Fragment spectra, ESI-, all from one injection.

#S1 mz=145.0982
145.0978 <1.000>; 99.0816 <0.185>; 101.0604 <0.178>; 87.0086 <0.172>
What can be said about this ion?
Ion C6H13N2O2-, likely [M-H]- of C6H14N2O2; structure open. The spectrum may be mixed. RT = 904 s Collision energy 40.

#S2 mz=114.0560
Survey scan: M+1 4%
114.0561 <1.000> <C5H8NO2- precursor>; 66.0348 <0.013> <C4H4N- (loss of CH4O2)>; 70.0300 <0.010> <C3H4NO- (loss of C2H4O)>; 64.9411 <0.006>; 53.0031 <0.006> <C3HO- (loss of C2H7NO)>
What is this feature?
Ion C5H8NO2-, likely [M-H]- of C5H9NO2; structure open. RT = 905 s Collision energy 40.
Possible structures for C5H9NO2 [M-H]- (probability): N-(3-oxo-propylidenyl)-ethanolamine, O=CCC=NCCO 0.26; something else 0.74

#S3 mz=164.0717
121.0294 <1.000> <C7H5O2- (loss of C2H5N)>; 147.0452 <0.384> <C9H7O2- (loss of NH3)>; 164.0719 <0.273> <C9H10NO2- precursor>; 72.0090 <0.115> <C2H2NO2- (loss of C7H8)>; 120.0452 <0.063> <C7H6NO- (loss of C2H4O)>; 80.9656 <0.063>; 111.1240 <0.056>; 64.9321 <0.053>; 103.0553 <0.053> <C8H7- (loss of CH3NO2)>
Identity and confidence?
Tentatively Phenylalanine, NC(Cc1ccccc1)C(=O)O (C9H11NO2, [M-H]-). RT = 906 s Collision energy 40.
Possible structures for C9H11NO2 [M-H]- (probability): Phenylalanine, NC(Cc1ccccc1)C(=O)O 0.54; something else 0.46

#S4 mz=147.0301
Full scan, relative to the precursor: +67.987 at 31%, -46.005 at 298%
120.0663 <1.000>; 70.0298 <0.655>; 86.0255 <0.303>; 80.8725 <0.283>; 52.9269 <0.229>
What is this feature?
Ion formula C5H7O5-; adduct and structure open. This scan alone may not settle the call. Some main peaks are unassigned, so the spectrum may be mixed. RT = 906 s Collision energy 40.

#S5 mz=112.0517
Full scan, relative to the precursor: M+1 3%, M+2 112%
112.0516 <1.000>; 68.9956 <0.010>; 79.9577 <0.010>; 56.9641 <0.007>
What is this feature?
Ion formula probably C4H6N3O-. RT = 907 s Collision energy 40.

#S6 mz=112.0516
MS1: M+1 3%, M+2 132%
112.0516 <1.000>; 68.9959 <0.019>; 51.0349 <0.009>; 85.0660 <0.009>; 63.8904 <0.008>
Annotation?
Ion formula probably C4H6N3O-. RT = 919 s Collision energy 40.

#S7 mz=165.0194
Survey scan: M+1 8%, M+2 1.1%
121.0295 <1.000> <C7H5O2- (loss of CO2)>; 165.0186 <0.049> <C8H5O4- precursor>; 77.0400 <0.030>
Which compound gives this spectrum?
Tentatively Terephthalic acid, O=C(O)c1ccc(C(=O)O)cc1 (C8H6O4, [M-H]-). RT = 928 s Collision energy 40.
Possible structures for C8H6O4 [M-H]- (probability): Terephthalic acid, O=C(O)c1ccc(C(=O)O)cc1 0.56; something else 0.44

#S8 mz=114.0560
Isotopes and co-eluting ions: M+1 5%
114.0560 <1.000> <C5H8NO2- precursor>; 66.0348 <0.017> <C4H4N- (loss of CH4O2)>; 86.0252 <0.010> <C3H4NO2- (loss of C2H4)>; 103.9421 <0.009>; 54.9531 <0.007>
Best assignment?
Ion C5H8NO2-, likely [M-H]- of C5H9NO2; structure open. RT = 930 s Collision energy 40.
Possible structures for C5H9NO2 [M-H]- (probability): N-Allylglycine, C=CCNCC(=O)O 0.06; Pleurocybellaziridin, CC1(C)NC1C(=O)O 0.03; 2-methylazetidine-1-carboxylic acid, CC1CCN1C(=O)O 0.03; something else 0.88

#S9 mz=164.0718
121.0295 <1.000> <C7H5O2- (loss of C2H5N)>; 147.0449 <0.427> <C9H7O2- (loss of NH3)>; 164.0719 <0.167> <C9H10NO2- precursor>; 72.0093 <0.121> <C2H2NO2- (loss of C7H8)>; 92.9184 <0.050>; 93.0347 <0.046> <C6H5O- (loss of C3H5NO)>
Best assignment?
Tentatively Phenylalanine, NC(Cc1ccccc1)C(=O)O (C9H11NO2, [M-H]-). RT = 930 s Collision energy 40.
Possible structures for C9H11NO2 [M-H]- (probability): Phenylalanine, NC(Cc1ccccc1)C(=O)O 0.54; something else 0.46

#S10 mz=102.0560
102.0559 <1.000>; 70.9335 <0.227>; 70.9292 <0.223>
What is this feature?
Ion formula C4H8NO2-; adduct and structure open. This scan alone may not settle the call. The spectrum may be mixed. RT = 938 s Collision energy 40.

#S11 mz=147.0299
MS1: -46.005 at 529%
61.9883 <1.000>; 87.0090 <0.538> <C3H3O3- (loss of C2H4O2)>; 147.0297 <0.481> <C5H7O5- precursor>; 85.0299 <0.445> <C4H5O2- (loss of CH2O3)>; 59.0138 <0.341> <C2H3O2- (loss of C3H4O3)>; 129.0199 <0.318> <C5H5O4- (loss of H2O)>; 99.1265 <0.285>
Best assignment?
Ion formula C5H7O5-; adduct and structure open. This scan alone may not settle the call. RT = 940 s Collision energy 40.

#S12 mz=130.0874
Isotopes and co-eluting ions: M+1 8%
130.0874 <1.000> <C6H12NO2- precursor>; 88.0406 <0.036> <C3H6NO2- (loss of C3H6)>; 59.9712 <0.008>
Which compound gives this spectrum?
Ion formula C6H12NO2-; adduct and structure open. This scan alone may not settle the call. RT = 942 s Collision energy 40.

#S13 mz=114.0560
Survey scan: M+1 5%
114.0560 <1.000> <C5H8NO2- precursor>; 66.0348 <0.014> <C4H4N- (loss of CH4O2)>; 72.0091 <0.009> <C2H2NO2- (loss of C3H6)>; 64.0810 <0.009>; 63.0830 <0.007>
Best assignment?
Ion C5H8NO2-, likely [M-H]- of C5H9NO2; structure open. RT = 942 s Collision energy 40.

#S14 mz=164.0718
121.0294 <1.000> <C7H5O2- (loss of C2H5N)>; 147.0453 <0.398> <C9H7O2- (loss of NH3)>; 164.0715 <0.189> <C9H10NO2- precursor>; 72.0091 <0.139> <C2H2NO2- (loss of C7H8)>
Best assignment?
Tentatively Phenylalanine, NC(Cc1ccccc1)C(=O)O (C9H11NO2, [M-H]-). RT = 942 s Collision energy 40.
Possible structures for C9H11NO2 [M-H]- (probability): Phenylalanine, NC(Cc1ccccc1)C(=O)O 0.54; something else 0.46

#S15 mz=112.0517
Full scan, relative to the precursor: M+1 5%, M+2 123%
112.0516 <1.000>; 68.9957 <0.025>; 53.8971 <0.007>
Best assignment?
Ion formula C4H6N3O-; adduct and structure open. This scan alone may not settle the call. RT = 944 s Collision energy 40.

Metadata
Organism or sample type: Homo sapiens
Instrument: Thermo Q Exactive Plus Orbitrap
Sample: material: peripheral blood myeloid cells; clinical group: glioblastoma; treatment: PBMC; chromatography: HILIC; Water''s Xbridge amide (100 x 3mm, 3.5 um)
Project: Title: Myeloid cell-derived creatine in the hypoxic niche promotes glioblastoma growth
